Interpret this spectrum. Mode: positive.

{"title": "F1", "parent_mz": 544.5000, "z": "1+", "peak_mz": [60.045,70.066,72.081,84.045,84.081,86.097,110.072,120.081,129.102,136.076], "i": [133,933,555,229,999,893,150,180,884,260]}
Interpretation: Low-mass fragments fit 136.076 C8H10NO+, 129.102 C6H13N2O+, 120.081 C8H10N+, 110.072 C5H8N3+, 86.097 C5H12N+, 84.081 C5H10N+, 84.045 C4H6NO+, 72.081 C4H10N+, 70.066 C4H8N+, 60.045 C2H6NO+. No confident formula. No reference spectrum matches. RT = 4.0 min

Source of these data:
Species: Mus musculus
Mass spectrometer: Q Exactive
Preparation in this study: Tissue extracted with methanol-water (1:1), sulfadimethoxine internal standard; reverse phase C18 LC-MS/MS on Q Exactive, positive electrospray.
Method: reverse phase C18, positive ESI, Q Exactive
Extract: methanol-water (1:1)
Dataset: ABX 3D Mouse Plates 1-16
Accession: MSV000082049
